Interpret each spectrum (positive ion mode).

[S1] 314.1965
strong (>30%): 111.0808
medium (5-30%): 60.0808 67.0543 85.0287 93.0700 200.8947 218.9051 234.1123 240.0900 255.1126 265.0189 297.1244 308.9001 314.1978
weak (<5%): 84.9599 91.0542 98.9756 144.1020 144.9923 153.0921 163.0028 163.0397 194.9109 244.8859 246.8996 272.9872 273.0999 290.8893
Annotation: Ion formula probably C16H28NO5+. Collision energy 30.
Fragment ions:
  m/z 60.0808 C3H10N+
  m/z 67.0543 C5H7+
  m/z 85.0287 C4H5O2+
  m/z 93.0700 C7H9+
  m/z 111.0808 C7H11O+
  m/z 234.1123 C13H16NO3+ (loss of C3H12O2)
  m/z 314.1978 C16H28NO5+ (precursor)

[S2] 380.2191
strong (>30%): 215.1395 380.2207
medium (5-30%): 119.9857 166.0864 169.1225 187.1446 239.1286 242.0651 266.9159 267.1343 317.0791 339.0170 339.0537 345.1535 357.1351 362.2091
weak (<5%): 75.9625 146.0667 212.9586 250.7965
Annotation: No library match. Tentative formulas, best first: C19H30N3O5+, score 0.46. Neutral losses: H2O to 362.2091. By mass alone: 169.1225 C10H17O2+. Collision energy 10.

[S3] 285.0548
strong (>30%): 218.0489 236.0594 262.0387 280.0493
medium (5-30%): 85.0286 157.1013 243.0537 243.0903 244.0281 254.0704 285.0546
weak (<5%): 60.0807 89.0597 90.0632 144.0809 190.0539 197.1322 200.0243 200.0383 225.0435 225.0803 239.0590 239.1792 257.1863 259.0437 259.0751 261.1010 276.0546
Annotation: Likely metal adduct ion. Collision energy 20.

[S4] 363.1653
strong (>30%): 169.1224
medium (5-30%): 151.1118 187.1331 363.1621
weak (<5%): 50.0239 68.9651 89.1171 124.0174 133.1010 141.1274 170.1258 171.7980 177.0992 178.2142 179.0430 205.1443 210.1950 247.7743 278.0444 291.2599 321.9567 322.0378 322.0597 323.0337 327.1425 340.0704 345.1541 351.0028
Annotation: Ion C16H27O9+, likely [M+H]+ of C16H26O9; structure open. Collision energy 10.
Fragment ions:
  m/z 141.1274 C9H17O+
  m/z 151.1118 C10H15O+
  m/z 169.1224 C10H17O2+
  m/z 187.1331 C10H19O3+
  m/z 363.1621 C16H27O9+ (precursor)

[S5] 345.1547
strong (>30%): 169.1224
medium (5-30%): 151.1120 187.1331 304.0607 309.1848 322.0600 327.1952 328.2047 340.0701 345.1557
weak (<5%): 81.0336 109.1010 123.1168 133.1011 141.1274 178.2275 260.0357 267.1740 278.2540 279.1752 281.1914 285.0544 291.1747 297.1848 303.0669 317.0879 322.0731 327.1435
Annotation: Ion formula probably C16H25O8+. Collision energy 10.
Fragment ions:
  m/z 133.1011 C10H13+
  m/z 141.1274 C9H17O+
  m/z 151.1120 C10H15O+
  m/z 169.1224 C10H17O2+
  m/z 187.1331 C10H19O3+
  m/z 345.1557 C16H25O8+ (precursor)

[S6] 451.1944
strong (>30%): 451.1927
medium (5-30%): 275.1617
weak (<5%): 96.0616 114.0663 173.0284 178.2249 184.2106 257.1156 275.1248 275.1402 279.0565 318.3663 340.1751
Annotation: Ion formula probably C21H32NaO9+. Collision energy 10.
Fragment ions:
  m/z 257.1156 C14H18NaO3+
  m/z 275.1617 C15H24NaO3+
  m/z 451.1927 C21H32NaO9+ (precursor)

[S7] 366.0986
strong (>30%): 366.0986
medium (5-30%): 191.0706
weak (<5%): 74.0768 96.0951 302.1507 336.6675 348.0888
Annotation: Ion C15H21NNaO6S+, likely [M+Na]+ of C15H21NO6S; structure open. A better scan would help confirm this. Collision energy 10.
Fragment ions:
  m/z 191.0706 C11H11O3+
  m/z 348.0888 C15H19NNaO5S+ (loss of H2O)
  m/z 366.0986 C15H21NNaO6S+ (precursor)

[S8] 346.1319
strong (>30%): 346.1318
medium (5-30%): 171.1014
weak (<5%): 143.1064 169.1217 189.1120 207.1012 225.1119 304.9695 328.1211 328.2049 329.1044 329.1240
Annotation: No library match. Formula: undetermined. Neutral losses: NH3 to 329.1044, H2O to 328.1211. By mass alone: 171.1014 C9H15O3+. Collision energy 10.

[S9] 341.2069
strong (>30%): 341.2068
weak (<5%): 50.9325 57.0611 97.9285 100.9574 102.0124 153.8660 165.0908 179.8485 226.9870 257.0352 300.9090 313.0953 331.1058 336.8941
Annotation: Ion formula probably C17H29N2O5+. A better scan would help confirm this. Collision energy 10.

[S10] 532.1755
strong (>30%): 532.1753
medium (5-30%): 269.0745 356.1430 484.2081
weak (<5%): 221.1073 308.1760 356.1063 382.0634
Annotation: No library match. Tentative formulas, best first: C25H30N3O8S+, score 0.57. The first would be C25H29N3O8S as [M+H]+. Under C25H30N3O8S+: main product ions: 484.2081 C25H30N3O7+, 356.1430 C19H22N3O2S+, 308.1760 C19H22N3O+, 269.0745 C15H13N2OS+, 221.1073 C15H13N2+. Neutral losses: C6H8O6 to 356.1430. Collision energy 20.

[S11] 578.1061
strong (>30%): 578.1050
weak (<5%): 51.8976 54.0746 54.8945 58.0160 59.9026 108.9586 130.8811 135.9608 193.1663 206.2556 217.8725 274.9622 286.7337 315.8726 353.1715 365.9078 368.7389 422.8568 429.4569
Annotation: Likely inorganic or metal-containing ion. Collision energy 10.

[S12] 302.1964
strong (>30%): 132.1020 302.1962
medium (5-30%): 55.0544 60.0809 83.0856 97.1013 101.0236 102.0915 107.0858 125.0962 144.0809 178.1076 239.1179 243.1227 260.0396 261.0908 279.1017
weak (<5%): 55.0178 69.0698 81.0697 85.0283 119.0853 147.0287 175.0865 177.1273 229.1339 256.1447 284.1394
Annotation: Ion formula probably C15H28NO5+. A better scan would help confirm this. Collision energy 30.
Fragment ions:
  m/z 55.0178 C3H3O+
  m/z 55.0544 C4H7+
  m/z 60.0809 C3H10N+
  m/z 69.0698 C5H9+
  m/z 81.0697 C6H9+
  m/z 83.0856 C6H11+
  m/z 85.0283 C4H5O2+
  m/z 97.1013 C7H13+
  m/z 101.0236 C4H5O3+
  m/z 102.0915 C5H12NO+
  m/z 107.0858 C8H11+
  m/z 119.0853 C9H11+
  m/z 125.0962 C8H13O+
  m/z 132.1020 C6H14NO2+
  m/z 144.0809 C10H10N+
  m/z 147.0287 C5H7O5+
  m/z 177.1273 C12H17O+
  m/z 178.1076 C7H16NO4+
  m/z 243.1227 C12H19O5+ (loss of C3H9N)
  m/z 302.1962 C15H28NO5+ (precursor)

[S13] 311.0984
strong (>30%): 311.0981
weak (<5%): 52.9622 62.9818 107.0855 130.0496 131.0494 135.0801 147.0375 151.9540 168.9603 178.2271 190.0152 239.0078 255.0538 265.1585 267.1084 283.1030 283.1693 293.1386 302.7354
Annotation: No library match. Formula: undetermined. Neutral losses: CO to 283.1030, CO2 to 267.1084. By mass alone: 130.0496 C5H8NO3+, 107.0855 C8H11+. Collision energy 20.

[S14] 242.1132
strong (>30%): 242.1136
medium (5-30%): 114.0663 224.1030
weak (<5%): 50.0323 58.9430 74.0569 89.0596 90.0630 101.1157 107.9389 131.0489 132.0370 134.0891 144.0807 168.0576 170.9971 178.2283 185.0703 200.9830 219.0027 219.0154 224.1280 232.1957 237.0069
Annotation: Ion formula probably C10H16N3O4+. A better scan would help confirm this. Collision energy 20.
Fragment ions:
  m/z 89.0596 C4H9O2+
  m/z 114.0663 C4H8N3O+
  m/z 131.0489 C9H7O+
  m/z 224.1030 C10H14N3O3+ (loss of H2O)
  m/z 242.1136 C10H16N3O4+ (precursor)

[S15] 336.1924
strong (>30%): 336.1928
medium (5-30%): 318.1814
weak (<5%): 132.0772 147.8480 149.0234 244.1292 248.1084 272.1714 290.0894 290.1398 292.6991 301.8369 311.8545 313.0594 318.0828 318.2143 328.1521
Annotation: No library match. Tentative formulas, best first: C17H26N3O4+, score 0.84. The first would be C17H25N3O4 as [M+H]+. Under C17H26N3O4+: assigned ions: 318.1814 C17H24N3O3+, 290.1398 C16H20NO4+, 244.1292 C10H18N3O4+, 149.0234 C8H5O3+, 132.0772 C4H10N3O2+. Neutral losses: H2O to 318.1814. Collision energy 15.

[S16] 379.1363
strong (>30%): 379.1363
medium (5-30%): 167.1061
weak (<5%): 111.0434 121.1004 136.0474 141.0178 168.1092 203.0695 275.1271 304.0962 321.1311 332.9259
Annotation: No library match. Formula: undetermined. Collision energy 25.

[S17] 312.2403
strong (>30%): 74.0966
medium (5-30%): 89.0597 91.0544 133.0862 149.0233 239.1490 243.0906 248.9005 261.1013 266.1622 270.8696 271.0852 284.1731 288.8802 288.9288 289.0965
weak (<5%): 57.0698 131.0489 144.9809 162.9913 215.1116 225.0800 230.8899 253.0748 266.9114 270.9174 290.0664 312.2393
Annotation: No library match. Formula: undetermined. By mass alone: 91.0544 C7H7+, 89.0597 C4H9O2+, 74.0966 C4H12N+. Collision energy 20.

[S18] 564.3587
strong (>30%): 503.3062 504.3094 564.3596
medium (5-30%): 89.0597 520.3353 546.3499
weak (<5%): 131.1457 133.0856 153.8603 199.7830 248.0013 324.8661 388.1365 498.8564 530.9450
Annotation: Likely dodecaethylene glycol, OCCOCCOCCOCCOCCOCCOCCOCCOCCOCCOCCOCCO (C24H50O13, [M+NH4]+). A better scan would help confirm this. Collision energy 10.
Possible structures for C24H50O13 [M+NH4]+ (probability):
  dodecaethylene glycol, OCCOCCOCCOCCOCCOCCOCCOCCOCCOCCOCCOCCO (0.79)
  not listed (0.21)
Fragment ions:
  m/z 89.0597 C4H9O2+
  m/z 133.0856 C6H13O3+
  m/z 503.3062 C22H47O12+ (loss of C2H7NO)
  m/z 546.3499 C24H52NO12+ (loss of H2O)
  m/z 564.3596 C24H54NO13+ (precursor)

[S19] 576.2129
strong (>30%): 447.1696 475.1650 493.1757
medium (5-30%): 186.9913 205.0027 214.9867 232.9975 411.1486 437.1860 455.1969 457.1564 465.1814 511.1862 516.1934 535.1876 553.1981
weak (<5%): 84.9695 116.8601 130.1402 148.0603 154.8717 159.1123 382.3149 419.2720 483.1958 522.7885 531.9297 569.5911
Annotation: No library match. Formula: undetermined. Neutral losses: C5H7NO3 to 447.1696. Collision energy 25.

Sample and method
Source given for the study: Homo sapiens
Dataset: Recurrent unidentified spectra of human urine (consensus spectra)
